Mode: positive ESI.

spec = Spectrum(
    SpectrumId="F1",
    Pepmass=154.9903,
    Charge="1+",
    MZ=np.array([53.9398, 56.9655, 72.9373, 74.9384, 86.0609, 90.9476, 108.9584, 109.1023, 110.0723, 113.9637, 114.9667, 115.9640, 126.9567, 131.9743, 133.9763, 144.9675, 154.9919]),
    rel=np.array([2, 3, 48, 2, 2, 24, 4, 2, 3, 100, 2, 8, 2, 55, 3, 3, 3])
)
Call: Reads as inorganic or metal-containing ion. (p = 0.80). tR 3.4 min.

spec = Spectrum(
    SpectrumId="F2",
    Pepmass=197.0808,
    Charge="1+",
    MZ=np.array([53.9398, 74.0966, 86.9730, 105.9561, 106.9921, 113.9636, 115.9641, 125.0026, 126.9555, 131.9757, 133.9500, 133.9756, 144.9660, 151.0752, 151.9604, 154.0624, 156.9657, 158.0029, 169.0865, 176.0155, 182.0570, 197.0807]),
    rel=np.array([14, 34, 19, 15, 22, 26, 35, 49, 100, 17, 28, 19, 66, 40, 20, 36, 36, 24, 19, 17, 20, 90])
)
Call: Likely calcium adduct ion: CaC5H16N3ONa+. (p = 0.65). tR 3.4 min.

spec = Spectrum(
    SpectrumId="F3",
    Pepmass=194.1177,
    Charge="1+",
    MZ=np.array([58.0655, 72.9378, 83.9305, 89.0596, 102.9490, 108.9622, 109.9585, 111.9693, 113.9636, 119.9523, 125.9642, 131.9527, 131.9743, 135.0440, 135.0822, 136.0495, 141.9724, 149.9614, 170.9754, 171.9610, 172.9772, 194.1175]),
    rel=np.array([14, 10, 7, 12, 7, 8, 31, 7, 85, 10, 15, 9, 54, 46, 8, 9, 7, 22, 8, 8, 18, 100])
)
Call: Ion formula probably C11H16NO2+. Some main peaks are unassigned, so the spectrum may be mixed. tR 3.4 min.

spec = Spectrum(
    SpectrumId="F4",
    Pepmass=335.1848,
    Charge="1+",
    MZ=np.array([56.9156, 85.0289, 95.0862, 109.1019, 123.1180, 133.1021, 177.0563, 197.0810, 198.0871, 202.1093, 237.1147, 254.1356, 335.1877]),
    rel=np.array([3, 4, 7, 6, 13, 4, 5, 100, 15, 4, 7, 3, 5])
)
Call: Ion formula probably C17H28NaO5+. A better scan would help confirm this. (p = 0.79). tR 3.4 min.
Peak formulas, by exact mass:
197.0810: C10H13O4+
123.1180: C9H15+
109.1019: C8H13+
95.0862: C7H11+

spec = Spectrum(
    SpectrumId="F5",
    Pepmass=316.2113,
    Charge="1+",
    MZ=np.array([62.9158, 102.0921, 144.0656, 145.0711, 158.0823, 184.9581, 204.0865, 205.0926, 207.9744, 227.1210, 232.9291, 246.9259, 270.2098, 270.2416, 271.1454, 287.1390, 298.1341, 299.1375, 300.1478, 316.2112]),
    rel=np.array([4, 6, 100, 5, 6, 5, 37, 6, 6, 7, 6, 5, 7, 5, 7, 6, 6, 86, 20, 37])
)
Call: The ion is C16H30NO5+. A better scan would help confirm this. (p = 0.98). tR 3.4 min.
Peak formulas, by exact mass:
316.2112: C16H30NO5+ precursor
204.0865: C8H14NO5+
158.0823: C7H12NO3+

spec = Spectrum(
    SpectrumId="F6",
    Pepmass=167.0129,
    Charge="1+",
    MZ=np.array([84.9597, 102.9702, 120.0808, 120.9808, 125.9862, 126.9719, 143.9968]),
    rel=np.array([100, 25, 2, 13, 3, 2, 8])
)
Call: Reads as inorganic or metal-containing ion. (p = 0.80). tR 3.4 min.

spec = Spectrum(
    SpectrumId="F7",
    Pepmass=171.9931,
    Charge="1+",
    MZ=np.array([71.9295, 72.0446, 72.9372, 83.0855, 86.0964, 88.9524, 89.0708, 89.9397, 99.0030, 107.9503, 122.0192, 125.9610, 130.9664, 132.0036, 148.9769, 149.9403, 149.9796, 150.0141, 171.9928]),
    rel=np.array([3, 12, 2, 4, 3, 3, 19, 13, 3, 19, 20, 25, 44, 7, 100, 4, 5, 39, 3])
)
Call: Reads as inorganic or metal-containing ion. (p = 0.80). tR 3.4 min.

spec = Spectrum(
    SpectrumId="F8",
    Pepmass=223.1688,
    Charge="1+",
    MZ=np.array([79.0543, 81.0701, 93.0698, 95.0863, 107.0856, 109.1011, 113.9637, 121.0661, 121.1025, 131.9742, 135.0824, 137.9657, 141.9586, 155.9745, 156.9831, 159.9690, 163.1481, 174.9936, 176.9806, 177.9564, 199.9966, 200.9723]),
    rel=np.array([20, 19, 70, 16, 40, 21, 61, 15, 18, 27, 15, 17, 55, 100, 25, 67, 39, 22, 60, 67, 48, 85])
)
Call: The ion is C14H23O2+. Some main peaks are unassigned, so the spectrum may be mixed. tR 3.4 min.

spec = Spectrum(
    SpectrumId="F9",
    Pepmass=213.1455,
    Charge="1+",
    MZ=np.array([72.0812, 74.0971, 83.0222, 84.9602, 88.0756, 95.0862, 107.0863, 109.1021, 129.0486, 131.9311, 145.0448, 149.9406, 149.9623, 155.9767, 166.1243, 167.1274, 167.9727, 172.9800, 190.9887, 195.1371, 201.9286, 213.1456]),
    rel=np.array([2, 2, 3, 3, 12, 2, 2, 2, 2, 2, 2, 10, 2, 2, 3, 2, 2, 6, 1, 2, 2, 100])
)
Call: The ion is C10H22NaO3+. This ion alone may not settle the call. tR 3.4 min.

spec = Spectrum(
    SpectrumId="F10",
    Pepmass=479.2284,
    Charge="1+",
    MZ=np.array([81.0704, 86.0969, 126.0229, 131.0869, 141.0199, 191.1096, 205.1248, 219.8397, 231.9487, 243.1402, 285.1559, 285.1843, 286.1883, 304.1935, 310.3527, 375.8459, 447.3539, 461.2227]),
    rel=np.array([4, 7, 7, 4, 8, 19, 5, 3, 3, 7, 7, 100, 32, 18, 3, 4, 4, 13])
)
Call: Ion formula probably C25H35O9+. A better scan would help confirm this. (p = 0.90). tR 3.4 min.
Peak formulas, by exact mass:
285.1843: C19H25O2+
285.1559: C11H25O8+

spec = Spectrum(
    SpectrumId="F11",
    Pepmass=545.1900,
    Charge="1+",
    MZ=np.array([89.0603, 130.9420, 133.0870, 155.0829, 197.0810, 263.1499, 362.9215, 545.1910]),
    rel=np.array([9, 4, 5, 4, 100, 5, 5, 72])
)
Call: Small ions: 89.0603 C4H9O2+. Candidate ion formulas, none certain: C28H30N2NaO8+ (score 0.20, explains 82%). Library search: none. tR 3.4 min.

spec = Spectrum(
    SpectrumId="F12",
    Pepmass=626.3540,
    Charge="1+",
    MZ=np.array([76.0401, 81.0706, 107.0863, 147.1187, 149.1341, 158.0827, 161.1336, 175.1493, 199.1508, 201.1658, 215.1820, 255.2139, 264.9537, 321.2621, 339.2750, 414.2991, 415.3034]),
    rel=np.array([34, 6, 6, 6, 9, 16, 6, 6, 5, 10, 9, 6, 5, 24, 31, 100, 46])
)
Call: [M+H]+ of C32H51NO11; a weak lead is Glycochenodeoxycholic acid 3-glucuronide, CC(CCC(=O)NCC(=O)O)C1CCC2C3C(O)CC4CC(OC5OC(C(=O)O)C(O)C(O)C5O)CCC4(C)C3CCC12C or something close to it. Class: Steroids and steroid derivatives. (p = 0.51). tR 3.4 min.
Peak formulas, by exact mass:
414.2991: C26H40NO3+
321.2621: C17H37O5+
175.1493: C13H19+
161.1336: C12H17+
107.0863: C8H11+
81.0706: C6H9+
76.0401: C2H6NO2+
Structure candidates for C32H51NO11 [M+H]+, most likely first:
Glycochenodeoxycholic acid 3-glucuronide, CC(CCC(=O)NCC(=O)O)C1CCC2C3C(O)CC4CC(OC5OC(C(=O)O)C(O)C(O)C5O)CCC4(C)C3CCC12C 0.18
CC(CCC(=O)NCC(=O)O)C1CCC2C3CCC4CC(OC5OC(C(=O)O)C(O)C(O)C5O)CCC4(C)C3CC(O)C12C (in silico) 0.04
other 0.78

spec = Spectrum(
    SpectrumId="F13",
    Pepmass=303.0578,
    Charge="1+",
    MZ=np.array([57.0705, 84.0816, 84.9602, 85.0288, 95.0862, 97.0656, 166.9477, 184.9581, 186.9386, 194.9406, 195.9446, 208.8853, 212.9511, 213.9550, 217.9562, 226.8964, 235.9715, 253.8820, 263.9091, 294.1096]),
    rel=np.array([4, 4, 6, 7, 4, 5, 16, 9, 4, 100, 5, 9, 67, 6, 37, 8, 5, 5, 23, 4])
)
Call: Reads as inorganic or metal-containing ion. (p = 0.80). tR 3.4 min.

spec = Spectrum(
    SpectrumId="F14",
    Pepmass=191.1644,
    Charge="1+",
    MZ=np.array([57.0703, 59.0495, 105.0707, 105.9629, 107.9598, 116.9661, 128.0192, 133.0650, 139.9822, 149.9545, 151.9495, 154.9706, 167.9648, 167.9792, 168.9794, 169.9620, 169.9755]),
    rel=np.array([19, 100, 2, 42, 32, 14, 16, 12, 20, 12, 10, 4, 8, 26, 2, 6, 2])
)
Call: Ion formula probably C10H23O3+. Some main peaks are unassigned, so the spectrum may be mixed. tR 3.4 min.

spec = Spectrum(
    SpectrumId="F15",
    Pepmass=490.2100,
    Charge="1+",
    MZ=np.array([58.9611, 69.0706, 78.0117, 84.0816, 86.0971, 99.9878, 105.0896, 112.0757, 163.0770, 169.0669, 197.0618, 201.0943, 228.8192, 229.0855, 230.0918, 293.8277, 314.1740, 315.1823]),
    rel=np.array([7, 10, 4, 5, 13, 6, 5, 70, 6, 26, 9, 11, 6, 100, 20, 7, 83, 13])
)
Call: C25H32NO9+; most likely C25H31NO9 as [M+H]+. No structure assigned. Class: Organooxygen compounds. (p = 0.89). tR 3.5 min.
Peak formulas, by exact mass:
314.1740: C19H24NO3+
229.0855: C14H13O3+
112.0757: C6H10NO+
86.0971: C5H12N+
84.0816: C5H10N+
69.0706: C5H9+
Structure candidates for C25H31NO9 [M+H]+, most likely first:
COc1cc(C=CC=CC=CC(=O)N2CCCCC2)ccc1OC1OC(C(=O)O)C(O)C(O)C1O (in silico) 0.15
other 0.85

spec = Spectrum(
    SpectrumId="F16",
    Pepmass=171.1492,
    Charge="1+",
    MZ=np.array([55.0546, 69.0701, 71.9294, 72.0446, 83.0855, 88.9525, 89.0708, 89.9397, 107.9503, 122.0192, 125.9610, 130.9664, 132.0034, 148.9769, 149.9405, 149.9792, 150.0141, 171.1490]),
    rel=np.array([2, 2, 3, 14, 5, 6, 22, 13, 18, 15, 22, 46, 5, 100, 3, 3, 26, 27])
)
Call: Ion formula probably C9H19N2O+. Some main peaks are unassigned, so the spectrum may be mixed. tR 3.5 min.

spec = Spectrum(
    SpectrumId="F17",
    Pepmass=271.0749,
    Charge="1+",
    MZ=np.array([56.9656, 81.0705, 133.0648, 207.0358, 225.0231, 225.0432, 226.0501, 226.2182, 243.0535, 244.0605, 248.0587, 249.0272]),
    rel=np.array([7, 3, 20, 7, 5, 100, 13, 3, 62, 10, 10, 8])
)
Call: Reads as siloxane background ion. (p = 0.95). tR 3.5 min.

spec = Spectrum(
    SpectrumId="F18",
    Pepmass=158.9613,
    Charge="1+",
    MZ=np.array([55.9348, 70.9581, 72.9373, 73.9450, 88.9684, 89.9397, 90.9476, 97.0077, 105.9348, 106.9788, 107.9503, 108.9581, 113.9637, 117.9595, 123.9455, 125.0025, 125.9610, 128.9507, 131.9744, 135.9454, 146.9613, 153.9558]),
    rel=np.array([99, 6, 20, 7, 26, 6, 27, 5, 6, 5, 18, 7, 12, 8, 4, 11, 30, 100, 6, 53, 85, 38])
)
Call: Reads as inorganic or metal-containing ion. (p = 0.80). tR 3.5 min.

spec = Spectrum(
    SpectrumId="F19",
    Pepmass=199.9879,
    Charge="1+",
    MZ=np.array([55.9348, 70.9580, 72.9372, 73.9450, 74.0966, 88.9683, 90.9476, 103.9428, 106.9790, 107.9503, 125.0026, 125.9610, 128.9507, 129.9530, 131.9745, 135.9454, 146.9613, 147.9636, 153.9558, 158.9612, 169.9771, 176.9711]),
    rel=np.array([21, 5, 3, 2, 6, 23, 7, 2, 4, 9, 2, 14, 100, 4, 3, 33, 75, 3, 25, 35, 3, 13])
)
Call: Reads as inorganic or metal-containing ion. (p = 0.80). tR 3.5 min.

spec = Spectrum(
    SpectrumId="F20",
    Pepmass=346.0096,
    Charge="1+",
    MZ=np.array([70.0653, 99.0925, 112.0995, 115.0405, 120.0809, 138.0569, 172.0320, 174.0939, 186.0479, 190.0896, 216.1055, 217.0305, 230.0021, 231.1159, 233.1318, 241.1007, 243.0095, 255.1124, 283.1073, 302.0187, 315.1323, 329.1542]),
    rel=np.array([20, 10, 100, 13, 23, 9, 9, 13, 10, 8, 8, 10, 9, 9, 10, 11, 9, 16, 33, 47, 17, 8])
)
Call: Precursor loses CO2 to 302.0187. Small ions: 120.0809 C8H10N+, 99.0925 C5H11N2+, 70.0653 C4H8N+. No confident formula. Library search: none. tR 3.5 min.

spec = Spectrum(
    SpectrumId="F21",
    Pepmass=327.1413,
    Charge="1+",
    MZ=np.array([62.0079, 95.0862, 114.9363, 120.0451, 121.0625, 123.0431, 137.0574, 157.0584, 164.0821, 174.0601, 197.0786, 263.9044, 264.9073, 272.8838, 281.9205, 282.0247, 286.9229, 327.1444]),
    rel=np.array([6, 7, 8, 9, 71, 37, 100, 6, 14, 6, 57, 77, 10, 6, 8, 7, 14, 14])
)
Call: Ion formula probably C14H24NaO7+. (p = 0.57). tR 3.5 min.
Peak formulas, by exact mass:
327.1444: C14H24NaO7+ precursor
197.0786: C8H14NaO4+
164.0821: C10H12O2+•
137.0574: C6H10NaO2+
123.0431: C7H7O2+
121.0625: C6H10NaO+
95.0862: C7H11+

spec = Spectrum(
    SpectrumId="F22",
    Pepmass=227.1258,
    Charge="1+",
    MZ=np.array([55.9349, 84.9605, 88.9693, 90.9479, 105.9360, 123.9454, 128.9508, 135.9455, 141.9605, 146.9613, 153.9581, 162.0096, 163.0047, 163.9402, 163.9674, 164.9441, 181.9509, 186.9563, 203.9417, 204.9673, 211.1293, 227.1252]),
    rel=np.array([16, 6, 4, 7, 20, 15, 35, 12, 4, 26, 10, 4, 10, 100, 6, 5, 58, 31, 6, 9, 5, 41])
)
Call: Reads as inorganic or metal-containing ion. (p = 0.80). tR 3.5 min.

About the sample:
Source: Homo sapiens
Mass spectrometer: Q Exactive
Preparation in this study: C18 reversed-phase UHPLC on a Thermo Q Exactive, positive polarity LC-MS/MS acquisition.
Method: C18 RP-UHPLC, positive mode, Q Exactive
Material: blood plasma
Title: ONR HumanStudy
Keywords: Sleep
